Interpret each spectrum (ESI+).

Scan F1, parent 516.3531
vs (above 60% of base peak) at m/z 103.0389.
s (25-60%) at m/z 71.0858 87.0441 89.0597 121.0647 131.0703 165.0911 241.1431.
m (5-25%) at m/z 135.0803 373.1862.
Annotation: Tentatively CCCCCCCCCc1ccc(OCCOCCOCCOCCOCCOCC(=O)O)cc1 or a related isomer (C27H46O8, [M+NH4]+). Observed at 6.8 min.
Chance of each structure for C27H46O8 [M+NH4]+: CCCCCCCCCc1ccc(OCCOCCOCCOCCOCCOCC(=O)O)cc1 0.42; CCC(C)CCC(CC)c1ccc(OCCOCCOCCOCCOCCOCC(=O)O)cc1 0.08; something else 0.50
Annotated peaks: 71.0858 = C5H11+; 87.0441 = C4H7O2+; 103.0389 = C4H7O3+; 121.0647 = C8H9O+; 131.0703 = C6H11O3+; 135.0803 = C9H11O+; 165.0911 = C10H13O2+; 241.1431 = C13H21O4+; 373.1862 = C18H29O8+

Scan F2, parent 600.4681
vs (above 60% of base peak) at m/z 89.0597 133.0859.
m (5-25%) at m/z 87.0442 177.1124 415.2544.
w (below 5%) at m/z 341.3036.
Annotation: [M+NH4]+ of C30H62O10; probably Polidocanol, CCCCCCCCCCCCOCCOCCOCCOCCOCCOCCOCCOCCOCCO or a near isomer. Class: Organooxygen compounds. Observed at 6.8 min.
Chance of each structure for C30H62O10 [M+NH4]+: Polidocanol, CCCCCCCCCCCCOCCOCCOCCOCCOCCOCCOCCOCCOCCO 0.86; something else 0.14
Annotated peaks: 87.0442 = C4H7O2+; 89.0597 = C4H9O2+; 133.0859 = C6H13O3+; 177.1124 = C8H17O4+; 415.2544 = C18H39O10+

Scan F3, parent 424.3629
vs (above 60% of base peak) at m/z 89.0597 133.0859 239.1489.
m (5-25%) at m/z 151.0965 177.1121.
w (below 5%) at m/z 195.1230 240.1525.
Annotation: [M+NH4]+ of C22H46O6; probably Laureth-5, CCCCCCCCCCCCOCCOCCOCCOCCOCCO or a near isomer. Class: Organooxygen compounds. Observed at 6.8 min.
Chance of each structure for C22H46O6 [M+NH4]+: Laureth-5, CCCCCCCCCCCCOCCOCCOCCOCCOCCO 0.49; CCCCCCCCCCC(C)OCCOCCOCCOCCOCCO 0.17; CCCCCCCCCC(CC)OCCOCCOCCOCCOCCO 0.09; CCCCCCCC(CCCC)OCCOCCOCCOCCOCCO 0.04; something else 0.21
Annotated peaks: 151.0965 = C6H15O4+; 195.1230 = C8H19O5+; 239.1489 = C10H23O6+

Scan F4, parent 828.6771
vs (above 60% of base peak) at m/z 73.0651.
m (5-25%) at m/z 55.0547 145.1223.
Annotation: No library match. Formula: undetermined. By mass alone: 145.1223 C8H17O2+, 73.0651 C4H9O+, 55.0547 C4H7+. Observed at 6.9 min.

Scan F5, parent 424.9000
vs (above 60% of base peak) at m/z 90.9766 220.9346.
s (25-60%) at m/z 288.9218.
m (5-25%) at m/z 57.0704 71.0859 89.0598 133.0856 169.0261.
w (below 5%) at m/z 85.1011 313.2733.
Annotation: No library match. Formula: undetermined. By mass alone: 89.0598 C4H9O2+, 71.0859 C5H11+, 57.0704 C4H9+. Often a marker: 89.0598 (polyethylene glycol unit); isomers are possible. Observed at 6.9 min.

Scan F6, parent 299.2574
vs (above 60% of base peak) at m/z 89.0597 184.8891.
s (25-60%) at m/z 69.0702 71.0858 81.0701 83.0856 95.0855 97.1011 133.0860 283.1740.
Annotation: C18H35O3+; most likely C18H34O3 as [M+H]+. No structure assigned. Observed at 6.9 min.
Chance of each structure for C18H34O3 [M+H]+: FA 18:1+1O, CCCCCCCCC1OC1CCCCCCCC(=O)O 0.06; 10-Oxooctadecanoic acid, CCCCCCCCC(=O)CCCCCCCCC(=O)O 0.04; something else 0.90
Annotated peaks: 69.0702 = C5H9+; 71.0858 = C5H11+; 81.0701 = C6H9+; 83.0856 = C6H11+; 95.0855 = C7H11+; 97.1011 = C7H13+

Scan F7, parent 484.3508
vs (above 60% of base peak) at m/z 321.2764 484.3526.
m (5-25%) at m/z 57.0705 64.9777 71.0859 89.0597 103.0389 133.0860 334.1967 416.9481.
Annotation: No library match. Formula: undetermined. By mass alone: 133.0860 C6H13O3+, 103.0389 C4H7O3+, 89.0597 C4H9O2+, 71.0859 C5H11+, 57.0705 C4H9+. Observed at 7.0 min.

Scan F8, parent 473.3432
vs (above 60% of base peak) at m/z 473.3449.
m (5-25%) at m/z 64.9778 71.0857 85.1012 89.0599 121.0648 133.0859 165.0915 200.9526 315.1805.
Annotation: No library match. Formula: undetermined. By mass alone: 165.0915 C10H13O2+, 133.0859 C6H13O3+, 121.0648 C8H9O+, 89.0599 C4H9O2+, 85.1012 C6H13+, 71.0857 C5H11+. Often a marker: 133.0859 (polyethylene glycol unit), 89.0599 (polyethylene glycol unit); isomers are possible. Observed at 7.0 min.

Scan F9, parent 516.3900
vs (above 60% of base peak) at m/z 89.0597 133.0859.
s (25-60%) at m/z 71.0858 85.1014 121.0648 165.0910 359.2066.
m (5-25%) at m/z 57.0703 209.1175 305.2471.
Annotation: Tentatively CCCCCCCCCCc1ccc(OCCOCCOCCOCCOCCOCCO)cc1 or a related isomer (C28H50O7, [M+NH4]+). Observed at 7.0 min.
Chance of each structure for C28H50O7 [M+NH4]+: CCCCCCCCCCc1ccc(OCCOCCOCCOCCOCCOCCO)cc1 0.30; CCCCCCCC(C)(C)c1ccc(OCCOCCOCCOCCOCCOCCO)cc1 (in silico) 0.03; something else 0.67
Annotated peaks: 57.0703 = C4H9+; 71.0858 = C5H11+; 85.1014 = C6H13+; 121.0648 = C8H9O+; 165.0910 = C10H13O2+; 209.1175 = C12H17O3+; 359.2066 = C18H31O7+

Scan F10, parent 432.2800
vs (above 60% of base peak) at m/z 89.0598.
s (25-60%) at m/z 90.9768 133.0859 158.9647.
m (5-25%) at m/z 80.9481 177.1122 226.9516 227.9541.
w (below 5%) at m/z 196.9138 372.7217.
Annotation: Tentative composition C18H42NO10+. This spectrum alone may not be enough to confirm it. Observed at 7.0 min.
Chance of each structure for C18H38O10 [M+NH4]+: Nonaethylene glycol, OCCOCCOCCOCCOCCOCCOCCOCCOCCO 0.42; something else 0.58
Annotated peaks: 89.0598 = C4H9O2+; 133.0859 = C6H13O3+; 177.1122 = C8H17O4+

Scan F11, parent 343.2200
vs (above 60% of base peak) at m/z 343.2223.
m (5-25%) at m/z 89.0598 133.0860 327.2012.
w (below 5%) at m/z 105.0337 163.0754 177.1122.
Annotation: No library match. Ranked ion formulas (unconfirmed): C15H32N2NaO5+, score 0.11. By mass alone: 133.0860 C6H13O3+, 89.0598 C4H9O2+. Often a marker: 133.0860 (polyethylene glycol unit), 89.0598 (polyethylene glycol unit); isomers are possible. Observed at 7.0 min.

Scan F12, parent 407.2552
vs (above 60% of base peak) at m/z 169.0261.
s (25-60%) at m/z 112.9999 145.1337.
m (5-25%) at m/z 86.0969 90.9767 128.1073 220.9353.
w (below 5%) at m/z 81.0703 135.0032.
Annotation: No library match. Formula: undetermined. By mass alone: 145.1337 C7H17N2O+, 128.1073 C7H14NO+, 86.0969 C5H12N+. Observed at 7.1 min.

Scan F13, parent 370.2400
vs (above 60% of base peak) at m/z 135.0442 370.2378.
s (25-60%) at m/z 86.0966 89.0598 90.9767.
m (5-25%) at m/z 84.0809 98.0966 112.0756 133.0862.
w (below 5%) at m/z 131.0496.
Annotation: C23H32NO3+; most likely C23H31NO3 as [M+H]+. No structure assigned. Class: Benzodioxoles. Observed at 7.1 min.
Chance of each structure for C23H31NO3 [M+H]+: O=C(C=CC=CCCCCCCc1ccc2c(c1)OCO2)N1CCCCC1 0.30; something else 0.70
Annotated peaks: 84.0809 = C5H10N+; 86.0966 = C5H12N+; 98.0966 = C6H12N+; 112.0756 = C6H10NO+; 131.0496 = C9H7O+; 135.0442 = C8H7O2+; 370.2378 = C23H32NO3+ precursor

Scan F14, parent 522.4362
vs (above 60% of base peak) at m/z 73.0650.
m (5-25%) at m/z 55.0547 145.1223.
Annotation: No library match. Ranked ion formulas (unconfirmed): C28H60NO7+, score 0.76. If C28H60NO7+: fragment formulas: 145.1223 C8H17O2+, 73.0650 C4H9O+, 55.0547 C4H7+. Observed at 7.1 min.

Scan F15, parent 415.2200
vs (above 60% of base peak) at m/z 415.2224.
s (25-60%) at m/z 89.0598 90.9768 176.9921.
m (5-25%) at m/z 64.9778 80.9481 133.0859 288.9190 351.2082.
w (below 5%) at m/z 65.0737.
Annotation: Tentatively CPA(16:0/0:0), CCCCCCCCCCCCCCCC(=O)OCC1COP(=O)(O)O1 or a related isomer (C19H37O6P, [M+Na]+). This ion alone may not settle the call. Observed at 7.2 min.
Annotated peaks: 89.0598 = C4H9O2+; 133.0859 = C6H13O3+; 176.9921 = C3H7NaO5P+; 415.2224 = C19H37NaO6P+ precursor

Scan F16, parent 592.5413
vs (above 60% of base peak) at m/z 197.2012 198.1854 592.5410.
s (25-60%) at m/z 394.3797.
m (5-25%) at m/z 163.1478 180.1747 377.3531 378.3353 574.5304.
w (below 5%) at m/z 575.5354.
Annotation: Tentatively 1,14,27-triazacyclononatriacontane-2,15,28-trione, O=C1CCCCCCCCCCCNC(=O)CCCCCCCCCCCNC(=O)CCCCCCCCCCCN1 (C36H69N3O3, [M+H]+). Observed at 7.3 min.
Chance of each structure for C36H69N3O3 [M+H]+: 1,14,27-triazacyclononatriacontane-2,15,28-trione, O=C1CCCCCCCCCCCNC(=O)CCCCCCCCCCCNC(=O)CCCCCCCCCCCN1 0.54; something else 0.46
Annotated peaks: 163.1478 = C12H19+; 180.1747 = C12H22N+; 197.2012 = C12H25N2+; 198.1854 = C12H24NO+; 377.3531 = C24H45N2O+; 378.3353 = C24H44NO2+; 394.3797 = C24H48N3O+; 574.5304 = C36H68N3O2+ (loss of H2O); 592.5410 = C36H70N3O3+ precursor

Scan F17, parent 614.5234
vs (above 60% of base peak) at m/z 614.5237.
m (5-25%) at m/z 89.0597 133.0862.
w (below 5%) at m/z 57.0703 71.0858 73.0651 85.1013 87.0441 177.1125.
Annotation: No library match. Formula: undetermined. By mass alone: 133.0862 C6H13O3+, 89.0597 C4H9O2+, 87.0441 C4H7O2+, 85.1013 C6H13+, 73.0651 C4H9O+, 71.0858 C5H11+, 57.0703 C4H9+. Often a marker: 133.0862 (polyethylene glycol unit), 89.0597 (polyethylene glycol unit); isomers are possible. Observed at 7.3 min.

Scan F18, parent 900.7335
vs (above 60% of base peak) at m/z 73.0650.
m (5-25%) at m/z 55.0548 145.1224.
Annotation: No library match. Formula: undetermined. By mass alone: 145.1224 C8H17O2+, 73.0650 C4H9O+, 55.0548 C4H7+. Observed at 7.3 min.

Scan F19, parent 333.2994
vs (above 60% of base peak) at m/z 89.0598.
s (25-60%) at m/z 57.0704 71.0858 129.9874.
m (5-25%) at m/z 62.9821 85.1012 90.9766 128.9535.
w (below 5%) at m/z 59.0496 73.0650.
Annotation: Tentatively 2-[2-(2-tridecoxyethoxy)ethoxy]ethanol, CCCCCCCCCCCCCOCCOCCOCCO or a related isomer (C19H40O4, [M+H]+). Observed at 7.3 min.
Chance of each structure for C19H40O4 [M+H]+: 2-[2-(2-tridecoxyethoxy)ethoxy]ethanol, CCCCCCCCCCCCCOCCOCCOCCO 0.60; something else 0.40
Annotated peaks: 57.0704 = C4H9+; 59.0496 = C3H7O+; 71.0858 = C5H11+; 73.0650 = C4H9O+; 85.1012 = C6H13+

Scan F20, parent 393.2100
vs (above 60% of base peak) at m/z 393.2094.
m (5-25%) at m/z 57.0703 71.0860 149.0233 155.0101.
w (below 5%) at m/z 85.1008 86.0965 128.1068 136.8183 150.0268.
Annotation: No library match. Formula: undetermined. By mass alone: 128.1068 C7H14NO+, 86.0965 C5H12N+, 85.1008 C6H13+, 71.0860 C5H11+, 57.0703 C4H9+. Observed at 7.3 min.

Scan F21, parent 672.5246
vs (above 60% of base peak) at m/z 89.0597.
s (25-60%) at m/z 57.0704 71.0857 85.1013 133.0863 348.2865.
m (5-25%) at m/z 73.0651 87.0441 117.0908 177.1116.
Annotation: Tentatively CCCCCCCCCCCCCCOCCOCCOCCOCCOCCOCCOCCOCCOCCOCCO or a related isomer (C34H70O11, [M+NH4]+). Class: Organooxygen compounds. Observed at 7.4 min.
Chance of each structure for C34H70O11 [M+NH4]+: CCCCCCCCCCCCCCOCCOCCOCCOCCOCCOCCOCCOCCOCCOCCO 0.58; something else 0.42
Annotated peaks: 57.0704 = C4H9+; 71.0857 = C5H11+; 73.0651 = C4H9O+; 85.1013 = C6H13+; 87.0441 = C4H7O2+; 89.0597 = C4H9O2+; 117.0908 = C6H13O2+; 133.0863 = C6H13O3+; 177.1116 = C8H17O4+

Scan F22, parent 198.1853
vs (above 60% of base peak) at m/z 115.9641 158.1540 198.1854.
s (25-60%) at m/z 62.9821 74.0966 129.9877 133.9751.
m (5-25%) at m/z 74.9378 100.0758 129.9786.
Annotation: C12H24NO+; most likely C12H23NO as [M+H]+. No structure assigned. Observed at 7.4 min.

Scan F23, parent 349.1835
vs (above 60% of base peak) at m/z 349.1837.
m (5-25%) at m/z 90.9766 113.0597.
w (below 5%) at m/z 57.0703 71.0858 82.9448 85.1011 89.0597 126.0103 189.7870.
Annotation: Tentative composition C14H30NaO8+. This ion alone may not settle the call. Observed at 7.4 min.
Annotated peaks: 57.0703 = C4H9+; 71.0858 = C5H11+; 85.1011 = C6H13+; 89.0597 = C4H9O2+; 113.0597 = C6H9O2+; 349.1837 = C14H30NaO8+ precursor

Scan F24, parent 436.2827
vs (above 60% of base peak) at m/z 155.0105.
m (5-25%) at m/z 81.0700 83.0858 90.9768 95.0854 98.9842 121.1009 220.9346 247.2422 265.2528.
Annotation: Tentative composition C21H43NO6P+. Observed at 7.4 min.
Annotated peaks: 81.0700 = C6H9+; 83.0858 = C6H11+; 95.0854 = C7H11+; 98.9842 = H4O4P+; 121.1009 = C9H13+; 155.0105 = C3H8O5P+; 247.2422 = C18H31+; 265.2528 = C18H33O+

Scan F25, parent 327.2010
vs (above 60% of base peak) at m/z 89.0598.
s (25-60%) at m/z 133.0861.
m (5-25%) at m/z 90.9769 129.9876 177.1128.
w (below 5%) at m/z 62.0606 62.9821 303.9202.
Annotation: Tentatively heptaethylene glycol, OCCOCCOCCOCCOCCOCCOCCO (C14H30O8, [M+H]+). This ion alone may not settle the call. Observed at 7.5 min.
Annotated peaks: 89.0598 = C4H9O2+; 133.0861 = C6H13O3+; 177.1128 = C8H17O4+

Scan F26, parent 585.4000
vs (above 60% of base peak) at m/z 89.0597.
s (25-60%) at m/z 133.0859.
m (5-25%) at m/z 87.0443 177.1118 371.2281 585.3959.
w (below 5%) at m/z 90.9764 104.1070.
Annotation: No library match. Ranked ion formulas (unconfirmed): C32H57O9+, score 0.73. The first would be C32H56O9 as [M+H]+. If C32H57O9+: main product ions: 371.2281 C16H35O9+, 87.0443 C4H7O2+. Observed at 7.5 min.

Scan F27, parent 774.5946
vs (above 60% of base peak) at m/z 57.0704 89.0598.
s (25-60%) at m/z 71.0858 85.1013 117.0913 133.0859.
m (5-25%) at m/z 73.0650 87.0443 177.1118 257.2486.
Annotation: C39H84NO13+; most likely C39H80O13 as [M+NH4]+. No structure assigned. Observed at 7.5 min.
Chance of each structure for C39H80O13 [M+NH4]+: CCCCCCCCCCCCCCCOCCOCCOCCOCCOCCOCCOCCOCCOCCOCCOCCOCCO 0.08; CCCCCCCCCCCCCOCC(C)OCC(C)OCCOCCOCCOCCOCCOCCOCCOCCOCCOCCO (in silico) 0.03; CCCCCCCCCCCCOCC(C)OCC(C)OCC(C)OCCOCCOCCOCCOCCOCCOCCOCCOCCO (in silico) 0.03; something else 0.86
Annotated peaks: 57.0704 = C4H9+; 71.0858 = C5H11+; 73.0650 = C4H9O+; 85.1013 = C6H13+; 87.0443 = C4H7O2+; 89.0598 = C4H9O2+; 117.0913 = C6H13O2+; 133.0859 = C6H13O3+; 177.1118 = C8H17O4+; 257.2486 = C16H33O2+

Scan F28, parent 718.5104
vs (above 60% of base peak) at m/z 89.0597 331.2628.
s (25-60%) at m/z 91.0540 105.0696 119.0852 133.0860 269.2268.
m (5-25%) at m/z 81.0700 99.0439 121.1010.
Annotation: C38H72NO11+; most likely C38H68O11 as [M+NH4]+. No structure assigned. Observed at 7.5 min.
Chance of each structure for C38H68O11 [M+NH4]+: CCCCCC=CCC=CCC=CCC=CCCCC(=O)OCCOCCOCCOCCOCCOCCOCCOCCOCCO (in silico) 0.18; something else 0.82
Annotated peaks: 81.0700 = C6H9+; 91.0540 = C7H7+; 99.0439 = C5H7O2+; 105.0696 = C8H9+; 119.0852 = C9H11+; 121.1010 = C9H13+; 269.2268 = C20H29+; 331.2628 = C22H35O2+

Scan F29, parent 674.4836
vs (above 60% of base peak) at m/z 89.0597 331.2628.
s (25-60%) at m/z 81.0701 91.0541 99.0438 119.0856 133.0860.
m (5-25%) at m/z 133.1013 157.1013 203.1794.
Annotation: Tentative composition C36H68NO10+. This spectrum alone may not be enough to confirm it. Observed at 7.6 min.
Annotated peaks: 81.0701 = C6H9+; 91.0541 = C7H7+; 99.0438 = C5H7O2+; 119.0856 = C9H11+; 133.1013 = C10H13+; 157.1013 = C12H13+; 203.1794 = C15H23+; 331.2628 = C22H35O2+

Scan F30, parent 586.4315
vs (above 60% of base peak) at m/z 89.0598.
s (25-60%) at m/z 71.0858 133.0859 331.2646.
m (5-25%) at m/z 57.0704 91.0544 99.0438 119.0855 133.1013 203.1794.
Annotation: Tentative composition C32H60NO8+. This spectrum alone may not be enough to confirm it. Observed at 7.6 min.
Annotated peaks: 57.0704 = C4H9+; 71.0858 = C5H11+; 91.0544 = C7H7+; 99.0438 = C5H7O2+; 119.0855 = C9H11+; 133.1013 = C10H13+; 203.1794 = C15H23+

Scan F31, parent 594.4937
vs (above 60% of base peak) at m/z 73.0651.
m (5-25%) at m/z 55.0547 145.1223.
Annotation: Tentative composition C32H68NO8+. Observed at 7.6 min.
Chance of each structure for C32H64O8 [M+NH4]+: 1,6,11,16,21,26,31,36-octaoxacyclotetracontane, C1CCOCCCCOCCCCOCCCCOCCCCOCCCCOCCCCOCCCCOC1 0.32; something else 0.68
Annotated peaks: 55.0547 = C4H7+; 73.0651 = C4H9O+; 145.1223 = C8H17O2+

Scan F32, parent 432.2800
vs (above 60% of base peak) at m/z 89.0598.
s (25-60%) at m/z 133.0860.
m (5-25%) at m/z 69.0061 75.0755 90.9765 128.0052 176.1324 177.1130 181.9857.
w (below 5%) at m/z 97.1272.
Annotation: Likely Nonaethylene glycol, OCCOCCOCCOCCOCCOCCOCCOCCOCCO (C18H38O10, [M+NH4]+). Class: Organooxygen compounds. Observed at 7.7 min.
Chance of each structure for C18H38O10 [M+NH4]+: Nonaethylene glycol, OCCOCCOCCOCCOCCOCCOCCOCCOCCO 0.84; something else 0.16
Annotated peaks: 89.0598 = C4H9O2+; 133.0860 = C6H13O3+; 177.1130 = C8H17O4+

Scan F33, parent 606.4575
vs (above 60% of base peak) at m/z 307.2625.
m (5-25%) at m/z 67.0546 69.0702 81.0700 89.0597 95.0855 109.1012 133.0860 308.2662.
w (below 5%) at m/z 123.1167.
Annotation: C32H64NO9+; most likely C32H60O9 as [M+NH4]+. No structure assigned. Class: Fatty Acyls. Observed at 7.7 min.
Chance of each structure for C32H60O9 [M+NH4]+: CCCCCC=CCC=CCCCCCCCC(=O)OCCOCCOCCOCCOCCOCCOCCO (in silico) 0.18; something else 0.82
Annotated peaks: 67.0546 = C5H7+; 69.0702 = C5H9+; 81.0700 = C6H9+; 95.0855 = C7H11+; 109.1012 = C8H13+; 307.2625 = C20H35O2+

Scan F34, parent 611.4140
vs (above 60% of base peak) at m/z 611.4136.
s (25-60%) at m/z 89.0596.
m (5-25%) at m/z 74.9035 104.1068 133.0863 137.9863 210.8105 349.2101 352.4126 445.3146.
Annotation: Composition C32H60NaO9+; not identified further. This ion alone may not settle the call. Observed at 7.7 min.

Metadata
Source: Homo sapiens
MS platform: Q Exactive
Preparation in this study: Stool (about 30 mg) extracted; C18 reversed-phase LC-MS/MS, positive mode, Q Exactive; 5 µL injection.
Material: feces
Clinical group: inflammatory bowel disease
Method: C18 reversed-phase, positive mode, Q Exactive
Project: SEED - Hyperbaric
